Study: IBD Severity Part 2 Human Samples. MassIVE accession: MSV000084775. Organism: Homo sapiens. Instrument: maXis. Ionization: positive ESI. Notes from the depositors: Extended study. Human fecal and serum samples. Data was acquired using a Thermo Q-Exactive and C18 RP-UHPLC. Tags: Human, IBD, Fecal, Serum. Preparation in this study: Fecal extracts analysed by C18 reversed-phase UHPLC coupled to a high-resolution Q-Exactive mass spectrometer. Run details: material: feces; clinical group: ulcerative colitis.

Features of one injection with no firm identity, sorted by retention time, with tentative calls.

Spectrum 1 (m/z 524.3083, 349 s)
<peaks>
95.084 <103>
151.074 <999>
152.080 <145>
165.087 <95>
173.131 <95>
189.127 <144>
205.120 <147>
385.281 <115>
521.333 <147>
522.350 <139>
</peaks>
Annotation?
Low-mass fragments fit 173.131 C13H17+.

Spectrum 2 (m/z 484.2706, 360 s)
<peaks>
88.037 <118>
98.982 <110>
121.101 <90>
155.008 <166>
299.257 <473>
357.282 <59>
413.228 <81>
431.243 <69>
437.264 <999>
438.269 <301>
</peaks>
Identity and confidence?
Tentative composition C21H43NO9P+.

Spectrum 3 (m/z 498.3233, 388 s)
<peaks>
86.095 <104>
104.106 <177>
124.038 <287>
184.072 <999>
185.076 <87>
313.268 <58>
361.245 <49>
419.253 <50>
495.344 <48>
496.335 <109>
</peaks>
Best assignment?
Low-mass fragments fit 104.106 C5H14NO+, 86.095 C5H12N+. Often a marker: 104.106 (choline); isomers are possible.

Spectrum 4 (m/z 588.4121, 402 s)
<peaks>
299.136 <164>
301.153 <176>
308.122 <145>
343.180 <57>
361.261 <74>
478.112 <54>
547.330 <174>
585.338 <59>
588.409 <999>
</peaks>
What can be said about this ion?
Tentatively Viscumamide, CCC(C)C1NC(=O)C(CC(C)C)NC(=O)C(C(C)CC)NC(=O)C(CC(C)C)NC(=O)C(CC(C)C)NC1=O or a related isomer (C30H55N5O5, [M+Na]+). Likely class: Carboxylic acids and derivatives. Another ion of the same compound would help confirm this.

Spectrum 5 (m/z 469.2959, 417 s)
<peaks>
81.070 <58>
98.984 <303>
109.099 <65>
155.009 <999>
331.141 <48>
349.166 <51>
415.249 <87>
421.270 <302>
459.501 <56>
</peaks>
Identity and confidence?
A weak lead: LPG O-16:1, C22H45O8P, [M+H]+.
Fragment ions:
  m/z 81.070 C6H9+
  m/z 98.984 H4O4P+
  m/z 155.009 C3H8O5P+
  m/z 421.270 C21H42O6P+

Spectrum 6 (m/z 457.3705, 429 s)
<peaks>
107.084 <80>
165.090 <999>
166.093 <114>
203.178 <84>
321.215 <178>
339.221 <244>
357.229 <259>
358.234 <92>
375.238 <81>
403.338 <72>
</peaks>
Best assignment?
Tentative composition C30H49O3+. Likely class: Prenol lipids.
Fragment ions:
  m/z 107.084 C8H11+
  m/z 165.090 C10H13O2+
  m/z 203.178 C15H23+

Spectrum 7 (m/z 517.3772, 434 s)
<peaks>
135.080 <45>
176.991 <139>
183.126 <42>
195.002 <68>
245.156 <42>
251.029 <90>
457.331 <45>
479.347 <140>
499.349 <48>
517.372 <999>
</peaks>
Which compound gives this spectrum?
Low-mass fragments fit 135.080 C9H11O+.

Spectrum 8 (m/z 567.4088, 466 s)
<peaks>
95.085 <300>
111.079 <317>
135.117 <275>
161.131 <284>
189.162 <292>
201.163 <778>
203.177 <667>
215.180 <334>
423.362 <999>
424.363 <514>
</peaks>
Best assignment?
Tentative composition C36H55O5+.
Fragment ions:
  m/z 95.085 C7H11+
  m/z 111.079 C7H11O+
  m/z 161.131 C12H17+
  m/z 189.162 C14H21+
  m/z 201.163 C15H21+
  m/z 203.177 C15H23+
Structure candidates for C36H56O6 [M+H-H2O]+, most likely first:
  0.14 CC1=C(O)C(=O)CC(OC2CC(C)(C)CC3C4=CCC5C6(C)CCC(O)C(C)(CO)C6CCC5(C)C4(C)CCC23C)O1
  0.86 none of these

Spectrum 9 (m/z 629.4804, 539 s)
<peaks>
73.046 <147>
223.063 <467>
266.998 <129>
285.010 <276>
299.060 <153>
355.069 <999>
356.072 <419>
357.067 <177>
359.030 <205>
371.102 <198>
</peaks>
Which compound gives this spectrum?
Likely siloxane background ion.

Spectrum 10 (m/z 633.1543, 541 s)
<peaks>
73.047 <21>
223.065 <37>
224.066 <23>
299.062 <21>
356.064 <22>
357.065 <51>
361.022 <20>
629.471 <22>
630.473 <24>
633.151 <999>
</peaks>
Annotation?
Likely siloxane background ion. A better scan would help confirm this.

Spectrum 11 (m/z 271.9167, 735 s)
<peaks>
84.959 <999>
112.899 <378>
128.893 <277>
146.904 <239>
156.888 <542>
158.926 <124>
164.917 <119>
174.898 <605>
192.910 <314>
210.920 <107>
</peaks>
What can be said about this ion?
Likely inorganic or metal-containing ion.
